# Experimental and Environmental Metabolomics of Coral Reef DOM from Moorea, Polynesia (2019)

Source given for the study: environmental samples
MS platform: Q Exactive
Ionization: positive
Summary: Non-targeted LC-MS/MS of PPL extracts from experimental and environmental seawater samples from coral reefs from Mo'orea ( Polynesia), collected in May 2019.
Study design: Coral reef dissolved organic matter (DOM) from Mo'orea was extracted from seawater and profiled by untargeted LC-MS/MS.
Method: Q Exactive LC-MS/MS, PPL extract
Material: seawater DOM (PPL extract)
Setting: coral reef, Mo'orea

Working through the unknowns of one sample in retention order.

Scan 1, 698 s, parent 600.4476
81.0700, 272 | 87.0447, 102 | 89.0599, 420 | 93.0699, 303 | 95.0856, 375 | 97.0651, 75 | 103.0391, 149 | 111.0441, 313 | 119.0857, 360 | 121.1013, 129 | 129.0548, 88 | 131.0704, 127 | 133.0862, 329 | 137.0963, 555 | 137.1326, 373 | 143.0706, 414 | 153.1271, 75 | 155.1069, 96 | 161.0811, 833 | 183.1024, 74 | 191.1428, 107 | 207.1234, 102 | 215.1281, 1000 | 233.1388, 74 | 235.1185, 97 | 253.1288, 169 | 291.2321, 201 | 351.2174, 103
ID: Ion formula probably C33H62NO8+. The call may need more than this one scan.
Peak assignments: 81.0700: C6H9+; 87.0447: C4H7O2+; 93.0699: C7H9+; 95.0856: C7H11+; 97.0651: C6H9O+; 103.0391: C4H7O3+; 111.0441: C6H7O2+; 119.0857: C9H11+; 121.1013: C9H13+; 129.0548: C6H9O3+; 131.0704: C6H11O3+; 137.0963: C9H13O+; 137.1326: C10H17+; 143.0706: C7H11O3+; 153.1271: C10H17O+; 155.1069: C9H15O2+; 161.0811: C7H13O4+; 183.1024: C10H15O3+; 191.1428: C13H19O+; 207.1234: C9H19O5+; 215.1281: C11H19O4+; 233.1388: C11H21O5+; 235.1185: C10H19O6+; 253.1288: C10H21O7+; 291.2321: C19H31O2+

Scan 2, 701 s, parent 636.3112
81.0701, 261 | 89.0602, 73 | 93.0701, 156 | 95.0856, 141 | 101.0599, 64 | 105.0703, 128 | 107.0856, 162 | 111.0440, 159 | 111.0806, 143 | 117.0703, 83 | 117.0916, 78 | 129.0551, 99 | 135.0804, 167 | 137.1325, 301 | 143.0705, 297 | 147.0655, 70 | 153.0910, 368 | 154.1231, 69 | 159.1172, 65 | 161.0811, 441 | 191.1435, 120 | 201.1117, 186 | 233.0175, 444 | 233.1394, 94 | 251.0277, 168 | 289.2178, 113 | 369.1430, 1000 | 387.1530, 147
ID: Low-mass fragments fit 161.0811 C7H13O4+, 159.1172 C12H15+, 154.1231 C9H16NO+, 153.0910 C9H13O2+, 147.0655 C6H11O4+, 143.0705 C7H11O3+, 137.1325 C10H17+, 135.0804 C9H11O+, 129.0551 C6H9O3+, 117.0703 C9H9+, 111.0806 C7H11O+, 111.0440 C6H7O2+, 107.0856 C8H11+, 105.0703 C8H9+, 101.0599 C5H9O2+, 95.0856 C7H11+, 93.0701 C7H9+, 89.0602 C4H9O2+, 81.0701 C6H9+.

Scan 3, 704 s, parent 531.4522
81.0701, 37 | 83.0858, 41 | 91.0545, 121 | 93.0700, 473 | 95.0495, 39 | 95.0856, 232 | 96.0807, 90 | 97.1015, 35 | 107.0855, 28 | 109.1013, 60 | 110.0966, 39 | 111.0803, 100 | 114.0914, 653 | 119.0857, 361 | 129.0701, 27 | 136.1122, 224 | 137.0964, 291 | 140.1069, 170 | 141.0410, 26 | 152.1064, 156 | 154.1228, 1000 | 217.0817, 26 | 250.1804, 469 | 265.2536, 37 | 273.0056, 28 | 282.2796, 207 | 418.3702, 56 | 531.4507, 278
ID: Ion formula probably C33H59N2O3+.
Peak assignments: 83.0858: C6H11+; 91.0545: C7H7+; 93.0700: C7H9+; 95.0856: C7H11+; 96.0807: C6H10N+; 109.1013: C8H13+; 111.0803: C7H11O+; 114.0914: C6H12NO+; 119.0857: C9H11+; 136.1122: C9H14N+; 137.0964: C9H13O+; 140.1069: C8H14NO+; 152.1064: C9H14NO+; 154.1228: C9H16NO+; 250.1804: C15H24NO2+; 282.2796: C18H36NO+; 531.4507: C33H59N2O3+ precursor
